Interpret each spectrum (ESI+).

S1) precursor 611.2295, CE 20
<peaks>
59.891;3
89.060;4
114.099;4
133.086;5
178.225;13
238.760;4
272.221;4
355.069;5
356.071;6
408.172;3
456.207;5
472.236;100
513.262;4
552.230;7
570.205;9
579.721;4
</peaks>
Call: Formula candidates: C32H34F3N4O3S+ (68% of fragment height).

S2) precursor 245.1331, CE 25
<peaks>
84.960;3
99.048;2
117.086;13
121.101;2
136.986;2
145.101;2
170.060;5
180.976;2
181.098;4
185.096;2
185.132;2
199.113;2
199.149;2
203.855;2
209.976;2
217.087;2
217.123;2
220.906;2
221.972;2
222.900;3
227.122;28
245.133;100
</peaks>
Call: Mass differences fit H2O to 227.122. Low-mass fragments fit 121.101 C9H13+.

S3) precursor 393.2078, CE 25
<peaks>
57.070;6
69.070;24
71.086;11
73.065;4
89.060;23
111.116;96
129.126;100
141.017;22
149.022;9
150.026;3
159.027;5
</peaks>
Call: Low-mass fragments fit 89.060 C4H9O2+, 71.086 C5H11+, 69.070 C5H9+, 57.070 C4H9+. Often a marker: 89.060 (polyethylene glycol unit); isomers are possible.

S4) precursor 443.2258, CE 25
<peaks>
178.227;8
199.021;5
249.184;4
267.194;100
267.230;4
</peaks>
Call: Ion formula probably C20H36NaO9+. (p = 0.53).
Assigned peaks: 199.021 C6H8NaO6+ | 249.184 C16H25O2+ | 267.194 C14H28NaO3+ | 267.230 C15H32NaO2+

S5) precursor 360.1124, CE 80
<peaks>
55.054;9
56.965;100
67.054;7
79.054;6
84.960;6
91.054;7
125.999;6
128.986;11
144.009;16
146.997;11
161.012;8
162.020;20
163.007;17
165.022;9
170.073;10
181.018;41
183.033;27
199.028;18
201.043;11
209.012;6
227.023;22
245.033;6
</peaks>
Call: Low-mass fragments fit 91.054 C7H7+, 79.054 C6H7+, 67.054 C5H7+, 55.054 C4H7+.

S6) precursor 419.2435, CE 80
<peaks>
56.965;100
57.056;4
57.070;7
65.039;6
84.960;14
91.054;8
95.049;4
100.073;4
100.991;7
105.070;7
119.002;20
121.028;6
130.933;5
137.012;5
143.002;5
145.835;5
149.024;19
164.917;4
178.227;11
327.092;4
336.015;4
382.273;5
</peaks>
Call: Ion formula probably C24H35O6+. Possibly formed in the source. Some main peaks are unassigned, so the spectrum may be mixed.

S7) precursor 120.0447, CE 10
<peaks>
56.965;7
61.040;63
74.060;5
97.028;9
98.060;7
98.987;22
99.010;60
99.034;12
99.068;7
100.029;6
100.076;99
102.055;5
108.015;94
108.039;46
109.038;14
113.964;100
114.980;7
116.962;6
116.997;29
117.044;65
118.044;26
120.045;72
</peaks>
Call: The ion is C7H6NO+. Possibly formed in the source. Some main peaks are unassigned, so the spectrum may be mixed.

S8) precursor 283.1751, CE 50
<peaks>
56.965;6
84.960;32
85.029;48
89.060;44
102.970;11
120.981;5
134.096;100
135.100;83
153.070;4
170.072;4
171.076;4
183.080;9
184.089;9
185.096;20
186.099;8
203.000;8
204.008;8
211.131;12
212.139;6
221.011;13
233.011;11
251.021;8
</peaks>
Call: The ion is C12H27O7+. Another ion of the same compound would help confirm this. Some main peaks are unassigned, so the spectrum may be mixed.

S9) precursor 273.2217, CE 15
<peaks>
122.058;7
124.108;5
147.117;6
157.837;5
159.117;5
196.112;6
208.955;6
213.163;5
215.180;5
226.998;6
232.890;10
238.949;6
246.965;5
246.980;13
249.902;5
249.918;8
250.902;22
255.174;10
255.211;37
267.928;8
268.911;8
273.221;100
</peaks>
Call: Likely formula C19H28O ([M+H]+, ion C19H29O+).

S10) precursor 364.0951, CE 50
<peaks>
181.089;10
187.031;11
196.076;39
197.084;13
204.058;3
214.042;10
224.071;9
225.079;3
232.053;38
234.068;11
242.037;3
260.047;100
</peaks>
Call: [M+H]+ of C18H18ClNO5; best candidate, uncertain: CCOC(=O)c1c(-c2ccccc2Cl)cc(C)nc1COCC(=O)O. (p = 0.60).
Assigned peaks: 181.089 C13H11N+• | 187.031 C12H8Cl+ | 196.076 C13H10NO+ | 197.084 C13H11NO+• | 214.042 C13H9ClN+ | 224.071 C14H10NO2+ | 232.053 C13H11ClNO+ | 234.068 C13H13ClNO+ | 260.047 C14H11ClNO2+
Structure candidates for C18H18ClNO5 [M+H]+, most likely first: CCOC(=O)c1c(-c2ccccc2Cl)cc(C)nc1COCC(=O)O: 0.60 | none of these: 0.40

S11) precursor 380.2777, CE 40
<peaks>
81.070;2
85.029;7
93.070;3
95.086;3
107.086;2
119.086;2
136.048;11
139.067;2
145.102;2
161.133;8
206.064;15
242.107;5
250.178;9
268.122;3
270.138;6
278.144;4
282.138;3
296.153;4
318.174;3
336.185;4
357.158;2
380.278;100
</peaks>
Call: Ion formula probably C20H39NNaO4+. This scan alone may not settle the call.

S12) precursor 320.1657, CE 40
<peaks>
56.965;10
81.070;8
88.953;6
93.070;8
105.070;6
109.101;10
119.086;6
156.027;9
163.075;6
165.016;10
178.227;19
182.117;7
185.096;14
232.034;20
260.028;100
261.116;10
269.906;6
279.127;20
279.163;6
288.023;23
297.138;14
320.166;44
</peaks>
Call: Low-mass fragments fit 119.086 C9H11+, 109.101 C8H13+, 105.070 C8H9+, 93.070 C7H9+, 81.070 C6H9+.

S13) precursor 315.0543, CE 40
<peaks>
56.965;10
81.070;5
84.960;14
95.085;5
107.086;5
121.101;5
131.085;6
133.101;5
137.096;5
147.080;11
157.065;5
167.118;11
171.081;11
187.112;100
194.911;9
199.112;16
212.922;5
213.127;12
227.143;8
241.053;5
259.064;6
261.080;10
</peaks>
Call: Low-mass fragments fit 147.080 C10H11O+, 131.085 C10H11+, 107.086 C8H11+, 95.085 C7H11+, 81.070 C6H9+.

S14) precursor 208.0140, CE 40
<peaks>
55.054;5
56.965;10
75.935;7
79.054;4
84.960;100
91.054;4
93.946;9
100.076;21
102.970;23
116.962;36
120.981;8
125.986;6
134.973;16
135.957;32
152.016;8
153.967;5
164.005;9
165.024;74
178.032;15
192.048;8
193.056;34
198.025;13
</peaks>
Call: Not annotated.

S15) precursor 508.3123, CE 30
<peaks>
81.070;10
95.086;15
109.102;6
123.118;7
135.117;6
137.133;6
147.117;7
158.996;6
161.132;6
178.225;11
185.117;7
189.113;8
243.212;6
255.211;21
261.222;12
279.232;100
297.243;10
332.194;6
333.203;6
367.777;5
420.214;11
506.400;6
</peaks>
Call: Likely formula C24H42O10 ([M+NH4]+, ion C24H46NO10+). Likely class: Fatty Acyls. (p = 0.83).
Assigned peaks: 81.070 C6H9+ | 95.086 C7H11+ | 109.102 C8H13+ | 123.118 C9H15+ | 135.117 C10H15+ | 137.133 C10H17+ | 147.117 C11H15+ | 161.132 C12H17+ | 185.117 C10H17O3+ | 189.113 C9H17O4+ | 243.212 C18H27+ | 255.211 C19H27+ | 261.222 C18H29O+ | 279.232 C18H31O2+ | 297.243 C18H33O3+
Structure candidates for C24H42O10 [M+NH4]+, most likely first: 12-Hydroxy-13-O-glucuronoside-octadec-9Z-enoate, CCCCCC(O)C(CC=CCCCCCCCC(=O)O)OC1OC(C(=O)O)C(O)C(O)C1O: 0.13 | 9-Hydroxy-10-O-glucuronoside-12Z-octadecenoate, CCCCCC=CCC(OC1OC(C(=O)O)C(O)C(O)C1O)C(O)CCCCCCCC(=O)O: 0.11 | CCCCCC=CCCCC(O)C(CCCCCC(=O)O)OC1OC(C(=O)O)C(O)C(O)C1O: 0.05 | 10-Hydroxy-octadec-12Z-enoate-9-glucuronide, CCCCCC=CCC(O)C(CCCCCCCC(=O)O)OC1OC(C(=O)O)C(O)C(O)C1O: 0.05 | 12-O-Glucuronoside-13-hydroxyoctadec-9Z-enoate, CCCCCC(OC1OC(C(=O)O)C(O)C(O)C1O)C(O)CC=CCCCCCCCC(=O)O: 0.05 | none of these: 0.61

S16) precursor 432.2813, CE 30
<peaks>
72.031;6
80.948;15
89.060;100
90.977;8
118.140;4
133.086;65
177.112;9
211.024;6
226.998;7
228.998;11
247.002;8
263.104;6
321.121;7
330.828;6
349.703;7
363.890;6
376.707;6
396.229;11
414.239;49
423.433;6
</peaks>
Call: The ion is C18H42NO10+. This scan alone may not settle the call. (p = 0.92).
Assigned peaks: 89.060 C4H9O2+ | 133.086 C6H13O3+ | 177.112 C8H17O4+

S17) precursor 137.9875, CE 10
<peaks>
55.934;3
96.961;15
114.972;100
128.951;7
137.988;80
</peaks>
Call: Reads as inorganic or metal-containing ion. (p = 0.80).

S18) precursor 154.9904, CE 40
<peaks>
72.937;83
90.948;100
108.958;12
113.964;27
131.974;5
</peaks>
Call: Reads as inorganic or metal-containing ion. (p = 0.80).

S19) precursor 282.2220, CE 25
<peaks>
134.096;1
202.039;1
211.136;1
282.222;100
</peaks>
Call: Likely formula C20H27N ([M+H]+, ion C20H28N+). (p = 0.89).
Assigned peaks: 134.096 C9H12N+ | 211.136 C15H17N+• | 282.222 C20H28N+ (precursor)

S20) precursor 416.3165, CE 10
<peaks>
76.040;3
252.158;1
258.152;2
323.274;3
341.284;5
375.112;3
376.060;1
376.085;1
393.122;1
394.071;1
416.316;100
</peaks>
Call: Mass differences fit C2H5NO2 to 341.284. Low-mass fragments fit 76.040 C2H6NO2+. Formula candidates: C26H42NO3+ (44% of fragment height).

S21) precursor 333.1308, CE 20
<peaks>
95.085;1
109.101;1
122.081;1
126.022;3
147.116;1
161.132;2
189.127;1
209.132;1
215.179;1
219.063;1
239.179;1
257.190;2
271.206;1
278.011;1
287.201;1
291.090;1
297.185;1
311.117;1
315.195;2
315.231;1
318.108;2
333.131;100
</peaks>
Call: Low-mass fragments fit 161.132 C12H17+.

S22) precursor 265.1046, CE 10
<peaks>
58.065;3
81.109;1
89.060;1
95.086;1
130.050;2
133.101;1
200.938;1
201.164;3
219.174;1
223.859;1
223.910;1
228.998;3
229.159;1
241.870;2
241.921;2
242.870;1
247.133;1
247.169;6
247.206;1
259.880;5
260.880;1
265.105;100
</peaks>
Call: Low-mass fragments fit 133.101 C10H13+, 130.050 C5H8NO3+, 95.086 C7H11+, 89.060 C4H9O2+, 58.065 C3H8N+. Often a marker: 89.060 (polyethylene glycol unit); isomers are possible.

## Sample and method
Species named by the depositors: Homo sapiens
Data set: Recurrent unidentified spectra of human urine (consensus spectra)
